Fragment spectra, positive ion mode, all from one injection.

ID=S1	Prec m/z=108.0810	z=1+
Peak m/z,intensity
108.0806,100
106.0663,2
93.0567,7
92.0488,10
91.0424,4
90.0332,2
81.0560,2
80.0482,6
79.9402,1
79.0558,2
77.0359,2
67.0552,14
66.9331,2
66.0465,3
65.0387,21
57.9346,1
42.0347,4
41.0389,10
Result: Mass differences fit C2H4 to 80.0482. Tentative composition C7H10N+. This spectrum alone may not be enough to confirm it. Estimated probability 0.84.

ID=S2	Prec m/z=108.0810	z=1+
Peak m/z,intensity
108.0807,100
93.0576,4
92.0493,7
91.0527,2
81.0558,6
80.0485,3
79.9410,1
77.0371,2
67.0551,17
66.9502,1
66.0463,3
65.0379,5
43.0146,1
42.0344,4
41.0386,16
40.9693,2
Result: Mass differences fit C2H4 to 80.0485. Tentative composition C7H10N+. This spectrum alone may not be enough to confirm it. Estimated probability 0.84.

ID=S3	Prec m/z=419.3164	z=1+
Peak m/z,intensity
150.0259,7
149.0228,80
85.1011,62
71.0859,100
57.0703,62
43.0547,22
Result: [M+H]+ of C26H42O4; a weak lead is Diisononyl phthalate, CC(C)CCCCCCOC(=O)c1ccccc1C(=O)OCCCCCCC(C)C or something close to it. Class: Benzene and substituted derivatives. Estimated probability 0.69.
Ranked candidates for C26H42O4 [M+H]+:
Diisononyl phthalate, CC(C)CCCCCCOC(=O)c1ccccc1C(=O)OCCCCCCC(C)C 69%
Bis(3,5,5-trimethylhexyl) phthalate, CC(CCOC(=O)c1ccccc1C(=O)OCCC(C)CC(C)(C)C)CC(C)(C)C 8%
not listed 23%

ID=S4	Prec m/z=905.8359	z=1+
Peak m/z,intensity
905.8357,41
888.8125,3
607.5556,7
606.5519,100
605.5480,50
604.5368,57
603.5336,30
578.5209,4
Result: Composition C57H110NO6+; not identified further. What was isolated is the M+1 isotope of that ion.

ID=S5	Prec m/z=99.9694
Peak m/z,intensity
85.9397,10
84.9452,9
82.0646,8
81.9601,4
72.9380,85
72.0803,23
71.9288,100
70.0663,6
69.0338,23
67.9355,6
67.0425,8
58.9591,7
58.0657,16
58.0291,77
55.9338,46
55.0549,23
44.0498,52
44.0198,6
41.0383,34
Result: No confident formula. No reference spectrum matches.

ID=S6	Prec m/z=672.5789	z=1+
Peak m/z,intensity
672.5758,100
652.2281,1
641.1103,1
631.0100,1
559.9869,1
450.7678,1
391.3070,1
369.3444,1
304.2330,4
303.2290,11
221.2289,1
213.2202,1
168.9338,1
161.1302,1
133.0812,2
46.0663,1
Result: A weak lead: CE 18:2, C45H76O2, [M+Na]+. What was isolated is the M+1 isotope of that ion. Estimated probability 0.51.

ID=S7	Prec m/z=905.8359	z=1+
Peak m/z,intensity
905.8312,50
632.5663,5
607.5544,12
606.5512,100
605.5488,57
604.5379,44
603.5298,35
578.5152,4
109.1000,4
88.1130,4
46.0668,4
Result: Composition C57H110NO6+; not identified further. What was isolated is the M+1 isotope of that ion.

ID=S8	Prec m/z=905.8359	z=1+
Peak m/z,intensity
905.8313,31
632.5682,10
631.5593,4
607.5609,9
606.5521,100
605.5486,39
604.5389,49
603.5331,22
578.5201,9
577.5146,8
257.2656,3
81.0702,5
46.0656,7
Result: Composition C57H110NO6+; not identified further. What was isolated is the M+1 isotope of that ion.

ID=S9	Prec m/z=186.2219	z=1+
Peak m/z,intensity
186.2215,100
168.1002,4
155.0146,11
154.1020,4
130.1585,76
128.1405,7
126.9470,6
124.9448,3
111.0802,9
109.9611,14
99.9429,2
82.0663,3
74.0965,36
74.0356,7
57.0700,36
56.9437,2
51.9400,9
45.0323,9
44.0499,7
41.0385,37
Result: Mass differences fit C4H8 to 130.1585. Tentative composition C12H28N+. This spectrum alone may not be enough to confirm it. Estimated probability 0.84.

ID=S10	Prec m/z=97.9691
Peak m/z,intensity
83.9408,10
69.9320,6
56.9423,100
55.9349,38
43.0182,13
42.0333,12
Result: Reads as inorganic or metal-containing ion. Estimated probability 0.80.

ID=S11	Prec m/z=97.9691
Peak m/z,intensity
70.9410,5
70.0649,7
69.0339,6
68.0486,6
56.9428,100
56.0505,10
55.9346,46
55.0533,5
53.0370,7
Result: Reads as inorganic or metal-containing ion. Estimated probability 0.80.

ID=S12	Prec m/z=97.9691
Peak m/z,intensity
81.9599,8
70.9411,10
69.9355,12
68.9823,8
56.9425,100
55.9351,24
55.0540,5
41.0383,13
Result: Reads as inorganic or metal-containing ion. Estimated probability 0.80.

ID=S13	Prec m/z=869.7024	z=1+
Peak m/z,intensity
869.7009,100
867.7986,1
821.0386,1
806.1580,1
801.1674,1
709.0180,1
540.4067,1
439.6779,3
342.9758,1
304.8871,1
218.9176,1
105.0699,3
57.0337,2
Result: Composition C53H98KO6+; not identified further. Another ion of the same compound would help confirm this.

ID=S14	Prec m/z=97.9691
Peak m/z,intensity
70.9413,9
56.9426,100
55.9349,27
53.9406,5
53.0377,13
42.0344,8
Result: Reads as inorganic or metal-containing ion. Estimated probability 0.80.

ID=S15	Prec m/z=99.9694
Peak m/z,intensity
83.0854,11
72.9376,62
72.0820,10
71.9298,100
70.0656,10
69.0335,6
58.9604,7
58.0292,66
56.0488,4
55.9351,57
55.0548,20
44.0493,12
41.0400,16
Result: No confident formula. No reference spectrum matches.

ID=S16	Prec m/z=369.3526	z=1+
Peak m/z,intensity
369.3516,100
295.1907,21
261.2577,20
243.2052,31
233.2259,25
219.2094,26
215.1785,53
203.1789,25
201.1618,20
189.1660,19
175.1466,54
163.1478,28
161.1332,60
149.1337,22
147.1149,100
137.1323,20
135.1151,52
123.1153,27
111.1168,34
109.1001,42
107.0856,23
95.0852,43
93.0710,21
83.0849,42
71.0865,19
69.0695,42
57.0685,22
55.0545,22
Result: Peaks explained: 215.1785 C16H23+, 161.1332 C12H17+, 95.0852 C7H11+, 69.0695 C5H9+. Composition C27H45+; not identified further.

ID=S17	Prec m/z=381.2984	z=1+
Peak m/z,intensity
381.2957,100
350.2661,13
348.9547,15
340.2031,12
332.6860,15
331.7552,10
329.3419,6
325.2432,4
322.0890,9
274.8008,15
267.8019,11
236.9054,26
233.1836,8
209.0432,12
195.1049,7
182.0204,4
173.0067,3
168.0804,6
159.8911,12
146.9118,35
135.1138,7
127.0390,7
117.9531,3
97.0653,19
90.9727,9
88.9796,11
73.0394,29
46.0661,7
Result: By mass alone: 127.0390 C6H7O3+, 97.0653 C6H9O+, 73.0394 C2H5N2O+. No confident formula. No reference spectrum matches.

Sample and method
Organism: Homo sapiens
Mass spectrometer: 6545 Q-TOF LC/MS
Dose: 10 uL injection
Project: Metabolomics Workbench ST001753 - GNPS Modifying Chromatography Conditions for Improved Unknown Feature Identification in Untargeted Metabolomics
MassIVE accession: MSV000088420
